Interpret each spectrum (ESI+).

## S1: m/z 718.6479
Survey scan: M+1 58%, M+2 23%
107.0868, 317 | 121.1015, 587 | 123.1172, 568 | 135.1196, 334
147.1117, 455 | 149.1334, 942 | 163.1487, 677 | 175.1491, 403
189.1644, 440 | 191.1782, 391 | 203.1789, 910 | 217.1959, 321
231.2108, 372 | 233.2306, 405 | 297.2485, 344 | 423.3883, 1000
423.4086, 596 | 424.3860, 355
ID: Best ion formula, uncertain: C49H84NO2+. Confidence 0.55. Retention time: 530 s. CE 20.
Assigned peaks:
m/z 121.1015 C9H13+
m/z 123.1172 C9H15+
m/z 149.1334 C11H17+
m/z 163.1487 C12H19+
m/z 175.1491 C13H19+
m/z 189.1644 C14H21+
m/z 191.1782 C14H23+
m/z 203.1789 C15H23+
m/z 217.1959 C16H25+
m/z 231.2108 C17H27+
m/z 423.3883 C30H49N+•

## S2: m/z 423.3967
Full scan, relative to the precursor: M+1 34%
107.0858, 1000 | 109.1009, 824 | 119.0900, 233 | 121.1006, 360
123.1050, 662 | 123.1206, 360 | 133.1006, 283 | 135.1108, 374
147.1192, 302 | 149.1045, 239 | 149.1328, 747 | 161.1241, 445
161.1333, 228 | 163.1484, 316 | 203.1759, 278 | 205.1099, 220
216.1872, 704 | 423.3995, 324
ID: Best ion formula, uncertain: C31H51+. A better scan would help confirm this. Retention time: 531 s. CE 20.

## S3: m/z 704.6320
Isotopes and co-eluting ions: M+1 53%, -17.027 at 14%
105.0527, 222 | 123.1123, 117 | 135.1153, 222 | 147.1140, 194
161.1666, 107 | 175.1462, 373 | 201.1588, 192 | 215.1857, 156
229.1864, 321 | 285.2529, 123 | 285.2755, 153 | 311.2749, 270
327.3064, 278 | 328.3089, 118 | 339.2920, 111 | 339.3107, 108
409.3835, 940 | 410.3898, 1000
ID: Likely formula C48H78O2 ([M+NH4]+, ion C48H82NO2+). Confidence 0.81. Retention time: 531 s. CE 20.
Candidates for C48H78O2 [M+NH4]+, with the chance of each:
CCCCCC=CCC=CCC=CCCCCCCC(=O)OC1CCC2(C)C(=CCC3C2CCC2(C)C(C(C)C=CC(C)C(C)C)CCC32)C1 0.22
CCC=CCC=CCC=CCC=CCCCCCC(=O)OC1CCC2(C)C(=CCC3C2CCC2(C)C(C(C)CCC(CC)C(C)C)CCC32)C1 0.20
SE 28:1/20:4, CCCCCC=CCC=CCC=CCC=CCCCC(=O)OC1CCC2(C)C(=CCC3C2CCC2(C)C(C(C)CCC(C)C(C)C)CCC32)C1 0.07
CCC=CCC=CCC=CCCCCCCCCC(=O)OC1CCC2(C)C(=CCC3C2CCC2(C)C(C(C)C=CC(CC)C(C)C)CCC32)C1 0.06
something else 0.45
Assigned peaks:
m/z 311.2749 C23H35+
m/z 327.3064 C24H39+
m/z 339.2920 C24H37N+•
m/z 409.3835 C30H49+
m/z 410.3898 C30H50+•

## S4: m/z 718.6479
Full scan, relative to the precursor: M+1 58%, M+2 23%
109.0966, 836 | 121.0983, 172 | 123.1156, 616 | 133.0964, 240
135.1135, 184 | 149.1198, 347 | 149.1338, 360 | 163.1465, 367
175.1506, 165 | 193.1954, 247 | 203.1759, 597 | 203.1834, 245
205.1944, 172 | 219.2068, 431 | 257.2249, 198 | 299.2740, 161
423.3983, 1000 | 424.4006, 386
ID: Best ion formula, uncertain: C49H84NO2+. A better scan would help confirm this. Some main peaks are unassigned, so the spectrum may be mixed. Retention time: 531 s. CE 20.

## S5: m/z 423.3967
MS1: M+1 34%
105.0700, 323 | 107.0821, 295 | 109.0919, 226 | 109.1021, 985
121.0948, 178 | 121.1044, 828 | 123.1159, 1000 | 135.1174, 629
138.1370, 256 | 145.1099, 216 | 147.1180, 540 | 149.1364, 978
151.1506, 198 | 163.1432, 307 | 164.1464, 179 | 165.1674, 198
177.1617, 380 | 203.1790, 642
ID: Best ion formula, uncertain: C31H51+. Some main peaks are unassigned, so the spectrum may be mixed. Retention time: 531 s. CE 20.

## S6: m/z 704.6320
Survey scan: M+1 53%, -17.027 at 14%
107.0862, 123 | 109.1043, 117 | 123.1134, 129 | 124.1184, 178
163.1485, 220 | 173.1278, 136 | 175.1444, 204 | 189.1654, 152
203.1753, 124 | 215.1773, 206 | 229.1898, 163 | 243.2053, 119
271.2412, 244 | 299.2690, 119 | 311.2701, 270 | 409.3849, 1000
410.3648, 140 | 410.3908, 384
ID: Likely formula C48H78O2 ([M+NH4]+, ion C48H82NO2+). Class: Steroids and steroid derivatives. Confidence 0.78. Retention time: 531 s. CE 20.
Candidates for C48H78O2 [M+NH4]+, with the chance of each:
CCCCCC=CCC=CCC=CCCCCCCC(=O)OC1CCC2(C)C(=CCC3C2CCC2(C)C(C(C)C=CC(C)C(C)C)CCC32)C1 0.14
C=C(CCC(C)C1CCC2(C)C3CCC4C(C)C(OC(=O)CCCCCCCC=CCC=CCC=CCC)CCC45CC35CCC12C)C(C)C 0.03
something else 0.83
Assigned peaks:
m/z 107.0862 C8H11+
m/z 163.1485 C12H19+
m/z 271.2412 C20H31+
m/z 409.3849 C30H49+

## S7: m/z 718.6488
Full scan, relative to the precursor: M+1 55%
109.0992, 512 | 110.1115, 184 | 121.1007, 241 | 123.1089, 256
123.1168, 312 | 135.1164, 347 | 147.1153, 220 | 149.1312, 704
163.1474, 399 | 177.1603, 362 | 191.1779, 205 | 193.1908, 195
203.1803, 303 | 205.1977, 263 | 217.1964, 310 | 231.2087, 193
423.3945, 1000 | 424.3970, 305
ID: Best ion formula, uncertain: C49H84NO2+. A better scan would help confirm this. Retention time: 532 s. CE 20.

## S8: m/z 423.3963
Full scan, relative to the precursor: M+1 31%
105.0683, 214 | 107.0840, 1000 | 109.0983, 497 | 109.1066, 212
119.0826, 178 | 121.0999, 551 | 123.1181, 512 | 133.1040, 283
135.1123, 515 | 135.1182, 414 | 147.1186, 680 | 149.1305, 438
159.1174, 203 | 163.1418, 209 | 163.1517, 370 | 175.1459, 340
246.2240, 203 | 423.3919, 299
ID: Best ion formula, uncertain: C31H51+. A better scan would help confirm this. Some main peaks are unassigned, so the spectrum may be mixed. Retention time: 532 s. CE 20.

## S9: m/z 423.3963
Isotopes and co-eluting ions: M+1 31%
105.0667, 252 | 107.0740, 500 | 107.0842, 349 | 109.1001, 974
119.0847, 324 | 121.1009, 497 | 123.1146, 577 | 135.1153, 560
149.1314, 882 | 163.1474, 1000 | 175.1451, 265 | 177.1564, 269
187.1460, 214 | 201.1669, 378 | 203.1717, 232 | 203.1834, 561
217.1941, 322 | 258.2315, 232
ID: Best ion formula, uncertain: C31H51+. May be an in-source fragment. Some main peaks are unassigned, so the spectrum may be mixed. Retention time: 532 s. CE 20.

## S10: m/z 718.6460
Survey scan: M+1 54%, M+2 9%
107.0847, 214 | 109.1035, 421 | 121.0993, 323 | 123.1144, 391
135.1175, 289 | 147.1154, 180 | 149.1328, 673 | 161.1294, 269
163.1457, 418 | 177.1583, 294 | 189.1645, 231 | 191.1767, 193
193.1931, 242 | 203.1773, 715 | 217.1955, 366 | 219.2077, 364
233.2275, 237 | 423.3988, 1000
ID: Ion formula C49H84NO2+; adduct and structure open. A better scan would help confirm this. Some main peaks are unassigned, so the spectrum may be mixed. Retention time: 532 s. CE 20.

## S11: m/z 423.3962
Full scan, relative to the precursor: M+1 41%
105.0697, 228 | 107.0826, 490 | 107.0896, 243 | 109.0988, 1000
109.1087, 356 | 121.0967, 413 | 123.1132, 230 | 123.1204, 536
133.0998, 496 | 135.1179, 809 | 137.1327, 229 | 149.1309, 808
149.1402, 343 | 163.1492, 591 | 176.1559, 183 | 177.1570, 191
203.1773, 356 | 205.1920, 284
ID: Best ion formula, uncertain: C31H51+. A better scan would help confirm this. Some main peaks are unassigned, so the spectrum may be mixed. Retention time: 533 s. CE 20.

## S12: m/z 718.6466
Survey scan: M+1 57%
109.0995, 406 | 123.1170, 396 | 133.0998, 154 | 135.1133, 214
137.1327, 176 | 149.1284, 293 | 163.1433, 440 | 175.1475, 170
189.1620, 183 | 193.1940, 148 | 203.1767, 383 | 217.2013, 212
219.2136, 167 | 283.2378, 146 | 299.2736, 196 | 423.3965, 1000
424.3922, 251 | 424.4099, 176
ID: Best ion formula, uncertain: C49H84NO2+. A better scan would help confirm this. Some main peaks are unassigned, so the spectrum may be mixed. Retention time: 533 s. CE 20.

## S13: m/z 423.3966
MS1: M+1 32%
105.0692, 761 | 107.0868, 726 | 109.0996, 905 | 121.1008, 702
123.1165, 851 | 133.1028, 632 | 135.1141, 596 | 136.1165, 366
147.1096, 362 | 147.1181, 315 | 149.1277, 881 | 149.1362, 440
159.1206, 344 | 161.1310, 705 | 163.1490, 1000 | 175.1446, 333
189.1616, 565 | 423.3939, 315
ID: Best ion formula, uncertain: C31H51+. May be an in-source fragment. Some main peaks are unassigned, so the spectrum may be mixed. Retention time: 533 s. CE 20.

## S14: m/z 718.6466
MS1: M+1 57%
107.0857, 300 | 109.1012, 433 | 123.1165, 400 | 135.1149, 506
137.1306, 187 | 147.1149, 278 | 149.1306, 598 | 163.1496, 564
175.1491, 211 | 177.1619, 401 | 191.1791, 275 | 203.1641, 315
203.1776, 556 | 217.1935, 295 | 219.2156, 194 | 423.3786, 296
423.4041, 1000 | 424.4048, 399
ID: Best ion formula, uncertain: C49H84NO2+. A better scan would help confirm this. Retention time: 534 s. CE 20.

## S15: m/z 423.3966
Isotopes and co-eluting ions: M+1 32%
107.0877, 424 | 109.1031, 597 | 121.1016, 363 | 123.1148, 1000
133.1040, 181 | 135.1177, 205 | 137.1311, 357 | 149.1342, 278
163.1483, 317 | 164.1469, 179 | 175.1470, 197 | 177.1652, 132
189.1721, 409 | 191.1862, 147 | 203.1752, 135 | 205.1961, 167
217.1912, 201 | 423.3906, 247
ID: Best ion formula, uncertain: C31H51+. May be an in-source fragment. Some main peaks are unassigned, so the spectrum may be mixed. Retention time: 534 s. CE 20.

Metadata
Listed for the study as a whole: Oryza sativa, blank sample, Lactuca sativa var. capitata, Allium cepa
Acquired on: Waters Xevo G2 Q-Tof
This injection: organism: Citrus sphaerocarpa; tissue: pericarp; biomaterial provider: Hoshi University
Title: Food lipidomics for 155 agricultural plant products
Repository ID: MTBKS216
